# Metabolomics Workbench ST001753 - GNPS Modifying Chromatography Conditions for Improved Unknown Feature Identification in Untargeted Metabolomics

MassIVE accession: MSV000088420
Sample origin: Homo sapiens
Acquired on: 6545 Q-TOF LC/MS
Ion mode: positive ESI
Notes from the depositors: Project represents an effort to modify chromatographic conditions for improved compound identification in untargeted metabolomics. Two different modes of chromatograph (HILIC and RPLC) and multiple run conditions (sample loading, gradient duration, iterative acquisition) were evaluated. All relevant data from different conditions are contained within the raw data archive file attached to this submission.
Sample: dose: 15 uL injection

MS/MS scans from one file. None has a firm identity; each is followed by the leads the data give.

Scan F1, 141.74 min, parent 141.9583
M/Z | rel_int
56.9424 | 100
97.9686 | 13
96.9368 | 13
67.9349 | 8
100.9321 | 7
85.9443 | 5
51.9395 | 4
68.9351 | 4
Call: Likely inorganic or metal-containing ion. Confidence 0.80.

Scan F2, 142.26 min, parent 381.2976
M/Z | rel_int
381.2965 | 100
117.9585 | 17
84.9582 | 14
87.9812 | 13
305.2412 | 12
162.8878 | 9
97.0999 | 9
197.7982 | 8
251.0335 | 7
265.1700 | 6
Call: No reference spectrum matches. Formula: undetermined.

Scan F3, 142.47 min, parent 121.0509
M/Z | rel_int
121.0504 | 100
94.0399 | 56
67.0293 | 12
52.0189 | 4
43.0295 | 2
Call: [M+H]+ of C5H4N4, probably Purine, c1ncc2nc[nH]c2n1. Confidence 0.86.
Annotated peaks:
  52.0189: C3H2N+ loss of C2H3N3
  67.0293: C3H3N2+ loss of C2H2N2
  94.0399: C4H4N3+ loss of HCN
  121.0504: precursor
Chance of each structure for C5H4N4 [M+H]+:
  Purine, c1ncc2nc[nH]c2n1 86%
  something else 14%

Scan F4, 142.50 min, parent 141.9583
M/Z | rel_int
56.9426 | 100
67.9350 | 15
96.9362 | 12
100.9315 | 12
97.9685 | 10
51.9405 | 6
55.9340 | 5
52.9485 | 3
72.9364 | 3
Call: Likely inorganic or metal-containing ion. Confidence 0.80.

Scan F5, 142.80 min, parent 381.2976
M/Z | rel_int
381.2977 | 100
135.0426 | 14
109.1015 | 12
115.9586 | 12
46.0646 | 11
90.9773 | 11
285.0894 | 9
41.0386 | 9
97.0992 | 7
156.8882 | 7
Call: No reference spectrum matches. Formula: undetermined. Fragments with one fitting formula: 109.1015 C8H13+, 46.0646 C2H8N+, 41.0386 C3H5+.

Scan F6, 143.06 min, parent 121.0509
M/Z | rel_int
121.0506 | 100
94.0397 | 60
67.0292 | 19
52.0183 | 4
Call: [M+H]+ of C5H4N4, probably Purine, c1ncc2nc[nH]c2n1. Confidence 0.86.
Annotated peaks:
  52.0183: C3H2N+ loss of C2H3N3
  67.0292: C3H3N2+ loss of C2H2N2
  94.0397: C4H4N3+ loss of HCN
  121.0506: precursor
Chance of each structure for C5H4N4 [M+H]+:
  Purine, c1ncc2nc[nH]c2n1 86%
  something else 14%

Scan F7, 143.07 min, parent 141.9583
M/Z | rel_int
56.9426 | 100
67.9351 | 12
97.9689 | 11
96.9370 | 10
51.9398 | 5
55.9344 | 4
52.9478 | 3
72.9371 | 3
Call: Likely inorganic or metal-containing ion. Confidence 0.80.

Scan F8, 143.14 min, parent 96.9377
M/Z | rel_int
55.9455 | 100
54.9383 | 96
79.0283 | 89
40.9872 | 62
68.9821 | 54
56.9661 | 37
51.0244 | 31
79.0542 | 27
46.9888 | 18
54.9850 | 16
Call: Likely inorganic or metal-containing ion. Confidence 0.65.

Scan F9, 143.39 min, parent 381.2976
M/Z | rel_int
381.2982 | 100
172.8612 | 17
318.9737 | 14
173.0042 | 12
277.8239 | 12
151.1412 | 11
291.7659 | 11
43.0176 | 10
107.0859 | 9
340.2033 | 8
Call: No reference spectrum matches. Formula: undetermined. Fragments with one fitting formula: 107.0859 C8H11+, 43.0176 C2H3O+.

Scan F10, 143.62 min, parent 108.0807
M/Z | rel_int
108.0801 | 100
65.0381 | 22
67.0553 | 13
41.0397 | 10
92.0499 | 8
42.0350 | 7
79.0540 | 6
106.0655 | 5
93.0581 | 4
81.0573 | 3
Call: Tentative composition C7H10N+. This spectrum alone may not be enough to confirm it. Confidence 0.84.
Annotated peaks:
  65.0381: C5H5+ loss of C2H5N
  79.0540: C6H7+ loss of CH3N
  92.0499: C6H6N+ loss of CH4
  93.0581: C6H7N+•
  108.0801: precursor

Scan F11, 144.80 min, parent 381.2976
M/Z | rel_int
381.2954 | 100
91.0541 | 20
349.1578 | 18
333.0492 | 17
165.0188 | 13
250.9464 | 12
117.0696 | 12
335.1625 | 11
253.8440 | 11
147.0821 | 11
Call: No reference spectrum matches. Formula: undetermined. Fragments with one fitting formula: 117.0696 C9H9+, 91.0541 C7H7+.

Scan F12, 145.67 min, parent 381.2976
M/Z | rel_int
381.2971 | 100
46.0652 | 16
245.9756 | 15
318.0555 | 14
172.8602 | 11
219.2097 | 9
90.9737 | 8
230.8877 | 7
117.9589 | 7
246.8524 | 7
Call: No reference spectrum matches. Formula: undetermined. Fragments with one fitting formula: 46.0652 C2H8N+.

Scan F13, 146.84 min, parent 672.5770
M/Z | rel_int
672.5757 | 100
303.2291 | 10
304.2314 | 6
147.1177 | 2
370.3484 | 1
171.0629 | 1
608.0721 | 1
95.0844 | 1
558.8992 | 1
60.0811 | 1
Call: Tentatively the lipid CE 18:2 (C45H76O2, [M+Na]+). What was isolated is the M+1 isotope of that ion. Confidence 0.61.

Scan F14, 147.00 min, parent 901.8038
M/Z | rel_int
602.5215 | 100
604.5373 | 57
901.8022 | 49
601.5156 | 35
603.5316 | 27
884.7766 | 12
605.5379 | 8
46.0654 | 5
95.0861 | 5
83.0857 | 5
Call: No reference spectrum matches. Formula: undetermined. Mass differences fit NH3 to 884.7766. Fragments with one fitting formula: 83.0857 C6H11+, 46.0654 C2H8N+.

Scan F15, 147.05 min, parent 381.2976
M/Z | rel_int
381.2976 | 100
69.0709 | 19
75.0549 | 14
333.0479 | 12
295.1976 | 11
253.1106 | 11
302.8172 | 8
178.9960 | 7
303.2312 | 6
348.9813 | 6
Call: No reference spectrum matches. Formula: undetermined. Fragments with one fitting formula: 75.0549 C2H7N2O+.

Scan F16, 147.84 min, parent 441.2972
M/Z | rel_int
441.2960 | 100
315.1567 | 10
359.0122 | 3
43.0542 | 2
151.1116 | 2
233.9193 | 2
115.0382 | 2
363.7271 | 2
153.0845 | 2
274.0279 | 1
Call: Tentative composition C26H42NaO4+.

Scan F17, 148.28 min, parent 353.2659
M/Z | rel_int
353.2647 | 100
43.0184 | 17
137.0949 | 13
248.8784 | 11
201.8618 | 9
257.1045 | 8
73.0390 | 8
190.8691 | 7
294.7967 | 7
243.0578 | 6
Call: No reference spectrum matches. Formula: undetermined. Fragments with one fitting formula: 73.0390 C2H5N2O+, 43.0184 C2H3O+.

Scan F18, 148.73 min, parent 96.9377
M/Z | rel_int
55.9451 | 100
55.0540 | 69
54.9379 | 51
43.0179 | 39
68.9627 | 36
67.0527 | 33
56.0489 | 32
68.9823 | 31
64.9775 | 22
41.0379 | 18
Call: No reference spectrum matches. Formula: undetermined.

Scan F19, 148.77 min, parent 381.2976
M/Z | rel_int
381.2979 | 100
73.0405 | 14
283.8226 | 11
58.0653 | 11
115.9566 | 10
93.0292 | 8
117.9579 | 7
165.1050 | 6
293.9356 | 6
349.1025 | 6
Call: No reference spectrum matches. Formula: undetermined. Fragments with one fitting formula: 58.0653 C3H8N+.

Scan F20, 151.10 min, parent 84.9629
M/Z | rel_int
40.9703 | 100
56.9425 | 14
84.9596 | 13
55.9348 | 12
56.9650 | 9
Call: Likely inorganic or metal-containing ion. Confidence 0.80.

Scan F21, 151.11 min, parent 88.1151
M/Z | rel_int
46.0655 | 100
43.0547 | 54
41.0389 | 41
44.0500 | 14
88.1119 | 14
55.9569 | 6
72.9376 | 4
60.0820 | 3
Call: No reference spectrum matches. Formula: undetermined.

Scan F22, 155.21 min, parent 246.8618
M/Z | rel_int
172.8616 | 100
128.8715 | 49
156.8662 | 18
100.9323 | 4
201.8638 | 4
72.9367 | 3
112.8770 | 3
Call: Likely inorganic or metal-containing ion. Confidence 0.80.

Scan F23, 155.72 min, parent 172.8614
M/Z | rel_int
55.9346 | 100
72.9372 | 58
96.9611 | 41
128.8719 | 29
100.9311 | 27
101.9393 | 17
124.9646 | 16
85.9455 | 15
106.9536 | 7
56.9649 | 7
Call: Likely inorganic or metal-containing ion. Confidence 0.80.

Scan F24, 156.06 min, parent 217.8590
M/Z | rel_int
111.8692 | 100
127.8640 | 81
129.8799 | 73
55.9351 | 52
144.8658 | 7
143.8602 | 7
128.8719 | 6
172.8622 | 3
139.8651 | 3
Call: Likely inorganic or metal-containing ion. Confidence 0.80.

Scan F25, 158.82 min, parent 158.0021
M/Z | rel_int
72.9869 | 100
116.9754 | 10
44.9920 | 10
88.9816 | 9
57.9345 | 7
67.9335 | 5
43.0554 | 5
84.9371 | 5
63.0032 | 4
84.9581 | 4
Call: Likely inorganic or metal-containing ion. Confidence 0.80.

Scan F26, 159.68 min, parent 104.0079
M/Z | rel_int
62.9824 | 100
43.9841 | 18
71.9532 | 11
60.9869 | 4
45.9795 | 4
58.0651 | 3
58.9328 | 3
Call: Likely inorganic or metal-containing ion. Confidence 0.80.
